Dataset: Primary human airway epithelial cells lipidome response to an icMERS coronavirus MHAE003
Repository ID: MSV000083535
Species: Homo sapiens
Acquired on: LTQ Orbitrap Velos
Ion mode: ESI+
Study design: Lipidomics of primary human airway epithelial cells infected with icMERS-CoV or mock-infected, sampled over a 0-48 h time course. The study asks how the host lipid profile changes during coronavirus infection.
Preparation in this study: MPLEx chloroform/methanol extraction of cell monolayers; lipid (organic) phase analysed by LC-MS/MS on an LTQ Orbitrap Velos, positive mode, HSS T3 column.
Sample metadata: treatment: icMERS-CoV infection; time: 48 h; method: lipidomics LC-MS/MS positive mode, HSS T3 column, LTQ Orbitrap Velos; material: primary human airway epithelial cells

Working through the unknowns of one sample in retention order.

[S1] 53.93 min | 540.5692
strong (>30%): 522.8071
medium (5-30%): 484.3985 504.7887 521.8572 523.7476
Ion formula probably C35H74NO2+.

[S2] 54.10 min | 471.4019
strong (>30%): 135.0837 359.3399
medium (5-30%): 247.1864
Ion formula probably C28H55O5+. This scan alone may not settle the call. Much of the strong signal is not assigned to this ion.

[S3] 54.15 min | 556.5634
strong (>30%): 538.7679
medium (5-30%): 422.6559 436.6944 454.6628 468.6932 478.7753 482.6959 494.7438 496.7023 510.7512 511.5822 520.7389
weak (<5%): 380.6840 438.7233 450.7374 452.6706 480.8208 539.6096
Ion formula probably C35H74NO3+. This scan alone may not settle the call. Much of the strong signal is not assigned to this ion.

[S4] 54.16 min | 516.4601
strong (>30%): 117.0180 [C4H5O4+] 135.0284 [C4H7O5+]
medium (5-30%): 107.0337 [C3H7O4+] 132.1379 135.0802 [C9H11O+] 192.1368 [C12H18NO+] 193.1412 204.1001 250.1795 [C15H24NO2+] 316.1894 338.3789 [C23H48N+ loss of C7H14O5]
weak (<5%): 95.0853 109.1017 [C8H13+] 123.1169 [C9H15+] 149.0590 278.2512 391.8473 497.4678
Ion formula probably C30H62NO5+. (p = 0.66)

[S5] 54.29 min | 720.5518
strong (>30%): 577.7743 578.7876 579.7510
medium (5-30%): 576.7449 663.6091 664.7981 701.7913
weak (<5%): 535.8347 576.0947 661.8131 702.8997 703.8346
Ion formula probably C39H79NO8P+. Much of the strong signal is not assigned to this ion.

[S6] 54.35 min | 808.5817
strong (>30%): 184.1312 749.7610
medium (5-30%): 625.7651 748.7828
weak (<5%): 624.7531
Ion formula probably C46H83NO8P+. This scan alone may not settle the call. Much of the strong signal is not assigned to this ion.

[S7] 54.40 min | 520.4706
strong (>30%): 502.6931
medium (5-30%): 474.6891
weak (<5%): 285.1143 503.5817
The ion is C33H62NO3+. This scan alone may not settle the call. Much of the strong signal is not assigned to this ion.

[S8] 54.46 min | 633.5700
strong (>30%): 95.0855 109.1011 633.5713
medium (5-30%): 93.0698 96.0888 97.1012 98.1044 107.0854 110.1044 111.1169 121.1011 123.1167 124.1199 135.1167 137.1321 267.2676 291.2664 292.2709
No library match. Formula: undetermined. By mass alone: 137.1321 C10H17+, 135.1167 C10H15+, 123.1167 C9H15+, 121.1011 C9H13+, 111.1169 C8H15+, 109.1011 C8H13+, 107.0854 C8H11+, 97.1012 C7H13+, 95.0855 C7H11+, 93.0698 C7H9+.

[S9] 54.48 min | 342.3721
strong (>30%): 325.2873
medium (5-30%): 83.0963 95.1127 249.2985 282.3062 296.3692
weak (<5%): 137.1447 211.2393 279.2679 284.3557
Ion formula probably C22H48NO+. This scan alone may not settle the call. Much of the strong signal is not assigned to this ion.

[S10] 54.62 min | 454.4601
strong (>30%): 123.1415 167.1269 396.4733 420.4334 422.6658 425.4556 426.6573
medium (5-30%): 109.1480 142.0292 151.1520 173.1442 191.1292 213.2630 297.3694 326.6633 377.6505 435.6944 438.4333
The ion is C29H60NO2+. This scan alone may not settle the call. Much of the strong signal is not assigned to this ion.

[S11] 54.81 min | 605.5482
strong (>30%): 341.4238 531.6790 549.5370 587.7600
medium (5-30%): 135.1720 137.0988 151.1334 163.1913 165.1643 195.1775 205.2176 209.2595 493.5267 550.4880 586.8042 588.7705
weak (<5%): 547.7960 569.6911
The ion is C39H73O4+. This scan alone may not settle the call.

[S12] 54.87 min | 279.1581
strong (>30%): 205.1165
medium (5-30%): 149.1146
Ion formula probably C16H23O4+. Much of the strong signal is not assigned to this ion.

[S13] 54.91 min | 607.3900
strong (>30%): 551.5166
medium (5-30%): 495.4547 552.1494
Ion formula probably C38H56O4P+. This scan alone may not settle the call. Much of the strong signal is not assigned to this ion.

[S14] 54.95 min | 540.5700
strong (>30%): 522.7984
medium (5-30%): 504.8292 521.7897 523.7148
Ion formula probably C35H74NO2+. This scan alone may not settle the call.

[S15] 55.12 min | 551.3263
strong (>30%): 383.1396 [C22H24O4P+ loss of C12H24] 439.2025 [C26H32O4P+ loss of C8H16]
medium (5-30%): 327.0773 [C18H16O4P+] 495.2645 [C30H40O4P+ loss of C4H8]
[M+H]+ of C34H47O4P; a weak lead is bis(2,4-ditert-butylphenyl) phenyl phosphate, CC(C)(C)c1ccc(OP(=O)(Oc2ccccc2)Oc2ccc(C(C)(C)C)cc2C(C)(C)C)c(C(C)(C)C)c1 or something close to it. Likely class: Organic phosphoric acids and derivatives. (p = 0.52).
Candidates for C34H47O4P [M+H]+, with the chance of each: bis(2,4-ditert-butylphenyl) phenyl phosphate, CC(C)(C)c1ccc(OP(=O)(Oc2ccccc2)Oc2ccc(C(C)(C)C)cc2C(C)(C)C)c(C(C)(C)C)c1 34% | none of these 66%

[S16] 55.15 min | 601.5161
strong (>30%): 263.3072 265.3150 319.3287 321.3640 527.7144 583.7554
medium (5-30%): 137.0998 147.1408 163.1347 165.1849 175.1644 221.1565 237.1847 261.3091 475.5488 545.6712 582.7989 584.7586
The ion is C39H69O4+. This scan alone may not settle the call. Much of the strong signal is not assigned to this ion.

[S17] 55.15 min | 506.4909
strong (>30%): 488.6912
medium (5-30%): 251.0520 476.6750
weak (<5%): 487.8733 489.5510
The ion is C33H64NO2+. This scan alone may not settle the call. Much of the strong signal is not assigned to this ion.

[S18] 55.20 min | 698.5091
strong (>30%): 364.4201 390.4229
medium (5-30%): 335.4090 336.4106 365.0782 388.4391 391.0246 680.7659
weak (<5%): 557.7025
Ion formula probably C39H73NO7P+. Much of the strong signal is not assigned to this ion.

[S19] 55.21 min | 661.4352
strong (>30%): 203.1425 [C14H19O+]
medium (5-30%): 135.0801 [C9H11O+] 549.3110 [C34H46O4P+ loss of C8H16] 605.3737 [C38H54O4P+ loss of C4H8] 661.4362 [precursor]
Ion formula probably C42H62O4P+. (p = 0.66).
Candidates for C42H61O4P [M+H]+, with the chance of each: Cc1cc(CCCOp2oc3c(C(C)(C)C)cc(C(C)(C)C)cc3c3cc(C(C)(C)C)cc(C(C)(C)C)c3o2)cc(C(C)(C)C)c1O 43% | none of these 57%

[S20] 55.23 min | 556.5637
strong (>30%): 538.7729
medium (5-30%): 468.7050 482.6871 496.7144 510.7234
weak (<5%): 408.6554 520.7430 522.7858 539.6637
Ion formula probably C35H74NO3+. This scan alone may not settle the call. Much of the strong signal is not assigned to this ion.

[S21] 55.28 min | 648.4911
strong (>30%): 285.2418 [C17H33O3+]
medium (5-30%): 95.0854 [C7H11+] 109.1010 [C8H13+] 211.2053 [C14H27O+] 229.2157 [C14H29O2+] 266.2837 [C18H36N+] 326.1620 [C17H27O4P+•] 364.2601 [C18H39NO4P+] 648.4860
weak (<5%): 97.1011 123.1166 [C9H15+] 313.2733 [C19H37O3+] 323.3301
Tentatively the lipid PE O-30:1 (C35H70NO7P, [M+H]+). (p = 0.61)

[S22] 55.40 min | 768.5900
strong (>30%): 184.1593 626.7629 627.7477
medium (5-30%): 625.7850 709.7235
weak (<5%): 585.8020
Ion formula probably C44H83NO7P+. This scan alone may not settle the call. Much of the strong signal is not assigned to this ion.

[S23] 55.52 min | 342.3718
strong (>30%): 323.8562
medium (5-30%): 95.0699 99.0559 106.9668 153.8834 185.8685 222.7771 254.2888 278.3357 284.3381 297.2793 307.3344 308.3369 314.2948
Ion formula probably C22H48NO+. This scan alone may not settle the call. Much of the strong signal is not assigned to this ion.

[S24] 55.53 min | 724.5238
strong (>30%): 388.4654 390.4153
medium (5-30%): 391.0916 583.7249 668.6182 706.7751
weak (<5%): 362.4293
The ion is C41H75NO7P+. This scan alone may not settle the call. Much of the strong signal is not assigned to this ion.

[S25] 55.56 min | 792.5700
strong (>30%): 184.0729 [C5H15NO4P+]
medium (5-30%): 264.2680 [C18H34N+] 607.5556 651.5334 [C36H76O7P+ loss of C6H7NO3]
weak (<5%): 104.1070
Ion C42H83NO10P+, likely [M+H]+ of C42H82NO10P; structure open. (p = 0.78)
